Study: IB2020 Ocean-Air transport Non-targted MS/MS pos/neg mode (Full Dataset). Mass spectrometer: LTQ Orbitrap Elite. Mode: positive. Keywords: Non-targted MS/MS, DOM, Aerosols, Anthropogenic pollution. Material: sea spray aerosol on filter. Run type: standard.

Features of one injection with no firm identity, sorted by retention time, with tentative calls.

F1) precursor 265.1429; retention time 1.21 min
(100.0753 5)
(101.0596 5) <C5H9O2+>
(137.0956 11) <C9H13O+>
(191.0701 4) <C11H11O3+ loss of C4H10O>
(195.0660 5)
(219.1004 4) <C13H15O3+ loss of C2H6O>
(219.1377 5) <C14H19O2+ loss of CH2O2>
(247.1325 8) <C15H19O3+ loss of H2O>
(247.1683 4)
(265.1418 100) <C15H21O4+ (precursor)>
Call: C15H21O4+; most likely C15H20O4 as [M+H]+. No structure assigned. Confidence 0.83.

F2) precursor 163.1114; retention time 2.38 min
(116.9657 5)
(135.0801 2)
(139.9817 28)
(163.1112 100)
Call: Ion formula probably C11H15O+. A better scan would help confirm this.

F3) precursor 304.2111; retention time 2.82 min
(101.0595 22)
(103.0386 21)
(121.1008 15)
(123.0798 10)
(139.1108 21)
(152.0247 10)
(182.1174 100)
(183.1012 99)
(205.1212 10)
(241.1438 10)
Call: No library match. Formula: undetermined. Low-mass fragments fit 121.1008 C9H13+, 103.0386 C4H7O3+.

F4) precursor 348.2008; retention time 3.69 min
(84.8912 6)
(109.0642 18) <C7H9O+>
(139.0744 10) <C8H11O2+>
(169.0851 100) <C9H13O3+>
(180.1011 7) <C10H14NO2+>
(183.1004 7) <C10H15O3+>
(199.1441 7)
(323.8453 10)
(328.3692 7)
(330.2042 12)
Call: C16H30NO7+; most likely C16H26O7 as [M+NH4]+. No structure assigned. A better scan would help confirm this. Confidence 0.88.

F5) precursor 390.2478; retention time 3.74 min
(101.0594 9) <C5H9O2+>
(123.0797 10)
(141.0908 12) <C8H13O2+>
(169.0855 100) <C9H13O3+>
(183.1012 21) <C10H15O3+>
(187.0956 7) <C9H15O4+>
(197.1530 8) <C12H21O2+>
(207.1379 11) <C13H19O2+>
(225.1476 11) <C13H21O3+>
(390.2513 12) <C19H36NO7+ (precursor)>
Call: Ion formula probably C19H36NO7+. Confidence 0.81.

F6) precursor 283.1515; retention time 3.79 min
(111.0050 1) <C3H4NaO3+>
(139.0725 6) <C6H12NaO2+>
(167.0674 2) <C7H12NaO3+>
(169.0469 2) <C6H10NaO4+>
(177.1244 2) <C10H18NaO+>
(195.1349 10) <C10H20NaO2+ loss of C3H4O3>
(209.0776 5) <C9H14NaO4+ loss of C4H10O>
(237.1473 1)
(265.1401 4) <C13H22NaO4+ loss of H2O>
(283.1505 100) <C13H24NaO5+ (precursor)>
Call: Ion formula probably C13H24NaO5+. Confidence 0.81.

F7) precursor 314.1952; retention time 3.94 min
(111.0436 10) <C6H7O2+>
(123.0798 10)
(139.1110 22) <C9H15O+>
(167.1061 100) <C10H15O2+>
(187.1110 9) <C13H15O+>
(233.1160 75) <C14H17O3+ loss of C2H11NO2>
(251.1269 69) <C14H19O4+ loss of C2H9NO>
(269.1361 25) <C14H21O5+ loss of C2H7N>
(296.2203 13)
(314.1942 40) <C16H28NO5+ (precursor)>
Call: Ion formula probably C16H28NO5+. Confidence 0.61.

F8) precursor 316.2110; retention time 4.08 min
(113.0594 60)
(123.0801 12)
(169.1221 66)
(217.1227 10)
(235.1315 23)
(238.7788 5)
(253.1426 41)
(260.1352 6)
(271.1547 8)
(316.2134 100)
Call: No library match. Tentative formulas, best first: C16H30NO5+ (62% of fragment height). Top candidate: [M+H]+ of C16H29NO5. If C16H30NO5+: main product ions: 271.1547 C14H23O5+, 253.1426 C14H21O4+, 235.1315 C14H19O3+, 217.1227 C14H17O2+, 169.1221 C10H17O2+, 113.0594 C6H9O2+.

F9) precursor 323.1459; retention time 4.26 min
(161.0938 1) <C9H14NaO+>
(235.0982 1)
(235.1297 11) <C12H20NaO3+ loss of C3H4O3>
(263.0871 1) <C12H16NaO5+ loss of C3H8O>
(263.1248 1) <C13H20NaO4+ loss of C2H4O2>
(265.1041 4)
(267.1192 1) <C12H20NaO5+ loss of C3H4O>
(277.1396 2) <C14H22NaO4+ loss of CH2O2>
(305.1349 2) <C15H22NaO5+ loss of H2O>
(323.1450 100) <C15H24NaO6+ (precursor)>
Call: C15H24NaO6+; most likely C15H24O6 as [M+Na]+. No structure assigned. Confidence 0.90.

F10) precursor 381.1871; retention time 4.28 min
(195.0985 4) <C9H16NaO3+>
(209.0775 5) <C9H14NaO4+>
(237.1086 6) <C11H18NaO4+>
(275.1608 3) <C15H24NaO3+>
(293.1358 2)
(293.1708 14) <C15H26NaO4+ loss of C3H4O3>
(323.1450 3) <C15H24NaO6+ loss of C3H6O>
(335.1818 1) <C17H28NaO5+ loss of CH2O2>
(363.1756 3) <C18H28NaO6+ loss of H2O>
(381.1870 100) <C18H30NaO7+ (precursor)>
Call: C18H30NaO7+; most likely C18H30O7 as [M+Na]+. No structure assigned. Confidence 0.84.

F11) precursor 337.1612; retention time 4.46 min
(191.0673 4) <C9H12NaO3+>
(193.0828 14) <C9H14NaO3+>
(209.0778 4) <C9H14NaO4+>
(231.1351 4) <C13H20NaO2+>
(249.1124 3) <C14H17O4+ loss of C2H9NaO2>
(249.1452 41) <C13H22NaO3+ loss of C3H4O3>
(275.1622 2) <C15H24NaO3+ loss of CH2O3>
(279.0831 3) <C12H16NaO6+ loss of C4H10>
(319.1497 8) <C16H24NaO5+ loss of H2O>
(337.1622 100) <C16H26NaO6+ (precursor)>
Call: C16H26NaO6+; most likely C16H26O6 as [M+Na]+. No structure assigned. Confidence 0.87.

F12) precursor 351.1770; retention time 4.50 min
(193.0828 3) <C9H14NaO3+>
(223.0939 2)
(249.1102 3)
(249.1453 12) <C13H22NaO3+>
(263.1246 8) <C13H20NaO4+ loss of C4H8O2>
(291.1198 2) <C14H20NaO5+ loss of C3H8O>
(293.1339 4) <C14H22NaO5+ loss of C3H6O>
(305.1347 2) <C15H22NaO5+ loss of C2H6O>
(333.1279 2)
(351.1750 100) <C17H28NaO6+ (precursor)>
Call: Ion formula probably C17H28NaO6+. This spectrum alone may not be enough to confirm it. Confidence 0.70.

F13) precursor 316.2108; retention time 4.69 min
(111.0438 10) <C6H7O2+>
(125.0949 11) <C8H13O+>
(193.1213 11)
(207.1367 17) <C13H19O2+>
(217.1202 9) <C14H17O2+ loss of C2H13NO3>
(225.1481 10) <C13H21O3+ loss of C3H9NO2>
(235.1323 39) <C14H19O3+ loss of C2H11NO2>
(253.1425 100) <C14H21O4+ loss of C2H9NO>
(271.1523 18) <C14H23O5+ loss of C2H7N>
(316.2116 20) <C16H30NO5+ (precursor)>
Call: C16H30NO5+; most likely C16H26O5 as [M+NH4]+. No structure assigned. Confidence 0.74.

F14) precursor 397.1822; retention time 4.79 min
(123.0411 15) <C5H8NaO2+>
(181.0829 14) <C8H14NaO3+>
(209.0774 23) <C9H14NaO4+>
(223.0932 14) <C10H16NaO4+>
(225.0724 12) <C9H14NaO5+>
(239.0881 14) <C10H16NaO5+>
(283.1136 17) <C12H20NaO6+>
(309.1662 12)
(337.1591 14) <C16H26NaO6+ loss of C2H4O2>
(397.1791 100) <C18H30NaO8+ (precursor)>
Call: C18H30NaO8+; most likely C18H30O8 as [M+Na]+. No structure assigned. A better scan would help confirm this. Confidence 0.82.

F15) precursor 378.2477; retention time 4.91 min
(101.0591 81) <C5H9O2+>
(109.0643 68) <C7H9O+>
(115.0749 53) <C6H11O2+>
(123.0794 47)
(125.0586 61) <C7H9O2+>
(169.0850 100) <C9H13O3+>
(213.9711 30)
(216.7950 30)
(290.1446 55)
(310.9143 29)
Call: Ion formula probably C18H36NO7+. Confidence 0.68.

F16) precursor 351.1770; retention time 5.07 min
(193.0834 2) <C9H14NaO3+>
(249.1442 2) <C13H22NaO3+>
(263.1245 4) <C13H20NaO4+ loss of C4H8O2>
(263.1610 2) <C14H24NaO3+ loss of C3H4O3>
(291.1187 5) <C14H20NaO5+ loss of C3H8O>
(293.1346 12) <C14H22NaO5+ loss of C3H6O>
(305.1349 2) <C15H22NaO5+ loss of C2H6O>
(333.1282 2)
(333.1660 2) <C17H26NaO5+ loss of H2O>
(351.1750 100) <C17H28NaO6+ (precursor)>
Call: Ion formula probably C17H28NaO6+. Confidence 0.82.

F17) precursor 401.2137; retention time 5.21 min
(123.0413 24) <C5H8NaO2+>
(139.0360 12) <C5H8NaO3+>
(181.0834 13) <C8H14NaO3+>
(183.0621 24) <C7H12NaO4+>
(195.0988 31) <C9H16NaO3+>
(197.0778 95) <C8H14NaO4+>
(211.0924 11) <C9H16NaO4+>
(255.1194 86) <C11H20NaO5+>
(269.1349 100) <C12H22NaO5+>
(401.2135 87) <C18H34NaO8+ (precursor)>
Call: C18H34NaO8+; most likely C18H34O8 as [M+Na]+. No structure assigned. Confidence 0.86.

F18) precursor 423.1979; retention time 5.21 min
(209.0778 8) <C9H14NaO4+>
(223.0934 25) <C10H16NaO4+>
(237.1091 16) <C11H18NaO4+>
(251.0888 8)
(265.1042 6)
(309.1303 6)
(335.1802 13) <C17H28NaO5+ loss of C3H4O3>
(363.1753 8) <C18H28NaO6+ loss of C2H4O2>
(365.1543 11) <C17H26NaO7+ loss of C3H6O>
(423.1964 100) <C20H32NaO8+ (precursor)>
Call: Ion formula probably C20H32NaO8+. This spectrum alone may not be enough to confirm it. Confidence 0.71.

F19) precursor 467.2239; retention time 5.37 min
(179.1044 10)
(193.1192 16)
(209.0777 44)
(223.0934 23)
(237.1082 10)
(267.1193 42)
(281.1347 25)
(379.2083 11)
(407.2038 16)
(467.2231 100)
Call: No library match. Tentative formulas, best first: C22H36NaO9+ (100% of fragment height). Precursor loses C2H4O2 to 407.2038.

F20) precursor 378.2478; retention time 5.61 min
(97.0649 31) <C6H9O+>
(101.0596 32) <C5H9O2+>
(115.0749 100) <C6H11O2+>
(123.0798 58)
(125.0597 22) <C7H9O2+>
(169.0859 24) <C9H13O3+>
(230.1229 24)
(276.1649 38)
(290.1440 30)
(318.1391 42)
Call: Ion formula probably C18H36NO7+. Confidence 0.63.

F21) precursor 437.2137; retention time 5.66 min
(179.0671 7) <C8H12NaO3+>
(193.0829 7) <C9H14NaO3+>
(209.0776 17) <C9H14NaO4+>
(237.1089 13) <C11H18NaO4+>
(251.1247 10) <C12H20NaO4+>
(267.1194 12) <C12H20NaO5+>
(291.1554 20) <C15H24NaO4+>
(349.1968 12) <C18H30NaO5+ loss of C3H4O3>
(377.1920 6) <C19H30NaO6+ loss of C2H4O2>
(437.2144 100) <C21H34NaO8+ (precursor)>
Call: C21H34NaO8+; most likely C21H34O8 as [M+Na]+. No structure assigned. Confidence 0.76.

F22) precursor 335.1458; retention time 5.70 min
(247.1299 16) <C13H20NaO3+ loss of C3H4O3>
(273.1470 1) <C15H22NaO3+ loss of CH2O3>
(275.1247 34) <C14H20NaO4+ loss of C2H4O2>
(277.1400 4) <C14H22NaO4+ loss of C2H2O2>
(289.1404 3) <C15H22NaO4+ loss of CH2O2>
(317.1355 3) <C16H22NaO5+ loss of H2O>
(317.1718 3)
(335.1461 100) <C16H24NaO6+ (precursor)>
Call: C16H24NaO6+; most likely C16H24O6 as [M+Na]+. No structure assigned. Confidence 0.87.

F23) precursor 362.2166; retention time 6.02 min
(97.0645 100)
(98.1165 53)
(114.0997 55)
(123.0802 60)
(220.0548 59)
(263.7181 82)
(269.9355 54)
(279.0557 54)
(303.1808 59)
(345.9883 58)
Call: Ion formula probably C17H32NO7+. This spectrum alone may not be enough to confirm it.

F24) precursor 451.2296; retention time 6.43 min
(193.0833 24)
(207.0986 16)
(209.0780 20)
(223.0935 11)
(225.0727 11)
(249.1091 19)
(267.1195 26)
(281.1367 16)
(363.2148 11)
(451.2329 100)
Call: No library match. Tentative formulas, best first: C22H36NaO8+ (100% of fragment height).

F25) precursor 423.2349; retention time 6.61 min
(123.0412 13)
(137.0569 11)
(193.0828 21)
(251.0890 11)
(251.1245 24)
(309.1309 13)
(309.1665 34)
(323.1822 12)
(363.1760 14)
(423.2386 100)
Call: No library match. Tentative formulas, best first: C21H36NaO7+ (100% of fragment height).

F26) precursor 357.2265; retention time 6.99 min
(143.1064 71) <C8H15O2+>
(149.1321 100) <C11H17+>
(153.0905 60) <C9H13O2+>
(171.1010 52) <C9H15O3+>
(205.1945 53) <C15H25+>
(275.1999 49) <C18H27O2+ loss of CH6O4>
(293.2098 59) <C18H29O3+ loss of CH2O2 + H2O>
(303.1949 64) <C19H27O3+ loss of 3 H2O>
(311.1095 66)
(321.2050 51) <C19H29O4+ loss of 2 H2O>
Call: Ion formula probably C19H33O6+. Confidence 0.84.

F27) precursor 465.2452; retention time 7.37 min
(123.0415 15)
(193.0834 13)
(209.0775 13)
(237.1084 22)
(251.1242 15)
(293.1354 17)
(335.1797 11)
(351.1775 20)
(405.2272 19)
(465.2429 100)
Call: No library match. Tentative formulas, best first: C23H38NaO8+ (91% of fragment height).

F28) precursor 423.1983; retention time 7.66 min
(123.0409 48) <C5H8NaO2+>
(193.0826 62) <C9H14NaO3+>
(209.0773 63) <C9H14NaO4+>
(221.1141 100) <C11H18NaO3+>
(223.0932 38) <C10H16NaO4+>
(235.1295 34) <C12H20NaO3+>
(251.1243 72) <C12H20NaO4+>
(309.1647 31) <C15H26NaO5+>
(363.1747 37) <C18H28NaO6+ loss of C2H4O2>
(363.2116 99)
Call: Ion formula probably C20H32NaO8+. A better scan would help confirm this. Confidence 0.71.

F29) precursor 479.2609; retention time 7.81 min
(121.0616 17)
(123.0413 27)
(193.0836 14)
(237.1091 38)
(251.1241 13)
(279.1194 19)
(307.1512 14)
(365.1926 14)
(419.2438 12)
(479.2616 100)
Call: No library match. Tentative formulas, best first: C24H40NaO8+ (100% of fragment height).

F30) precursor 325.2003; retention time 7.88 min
(97.0640 32) <C6H9O+>
(109.0643 29) <C7H9O+>
(109.1006 41) <C8H13+>
(113.0592 38) <C6H9O2+>
(121.0999 33) <C9H13+>
(123.0799 68)
(127.0748 34) <C7H11O2+>
(265.1401 30)
(267.1190 79)
(325.1985 100) <C18H29O5+ (precursor)>
Call: Ion formula probably C18H29O5+. Confidence 0.60.

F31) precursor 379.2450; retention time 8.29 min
(123.0412 19) <C5H8NaO2+>
(123.0800 9)
(179.1052 9) <C11H15O2+>
(193.0833 10) <C9H14NaO3+>
(207.1351 88) <C11H20NaO2+>
(249.1089 15) <C12H18NaO4+>
(265.1768 100)
(279.1923 50)
(321.2025 20)
(379.2449 97) <C20H36NaO5+ (precursor)>
Call: C20H36NaO5+; most likely C20H36O5 as [M+Na]+. No structure assigned. Confidence 0.79.
Structure candidates for C20H36O5 [M+Na]+, most likely first: CCC1OC(=O)C(C)C(O)C(C)C(O)C(C)CC(C)C(=O)CCC1C (0.34); CCC1OC(=O)C(C)C(O)C(C)C(O)C(C)CCC(=O)C(C)CC1C (0.15); CCC1OC(=O)C(C)C(O)C(C)CC(C)CCC(=O)C(C)C(O)C1C (0.07); CCC1OC(=O)C(C)C(O)C(C)CC(C)CC(C)C(=O)CC(O)C1C (0.05); other (0.39)

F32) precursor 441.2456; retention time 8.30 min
(123.0412 64) <C5H8NaO2+>
(137.0567 49) <C6H10NaO2+>
(179.1039 41) <C9H16NaO2+>
(197.0780 87) <C8H14NaO4+>
(223.0934 35) <C10H16NaO4+>
(235.1295 37) <C12H20NaO3+>
(237.1089 35) <C11H18NaO4+>
(269.1351 100) <C12H22NaO5+>
(295.1501 48) <C14H24NaO5+>
(441.2450 75) <C21H38NaO8+ (precursor)>
Call: Ion formula probably C21H38NaO8+. Another ion of the same compound would help confirm this. Confidence 0.53.

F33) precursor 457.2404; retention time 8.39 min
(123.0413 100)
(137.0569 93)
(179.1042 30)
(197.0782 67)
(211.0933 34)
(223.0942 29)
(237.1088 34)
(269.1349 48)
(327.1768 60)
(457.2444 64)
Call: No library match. Tentative formulas, best first: C21H38NaO9+ (100% of fragment height).

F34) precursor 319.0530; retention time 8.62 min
(119.0849 15) <C9H11+>
(123.0799 29)
(127.0746 15) <C7H11O2+>
(137.0954 15) <C9H13O+>
(161.0956 16) <C11H13O+>
(183.1012 25) <C10H15O3+>
(200.9904 100) <C8H10BrO+>
(227.0060 24) <C10H12BrO+ loss of C3H8O3>
(241.0217 40) <C11H14BrO+ loss of C2H6O3>
(261.1476 16)
Call: C13H20BrO4+; most likely C13H19BrO4 as [M+H]+. No structure assigned. Confidence 0.85.
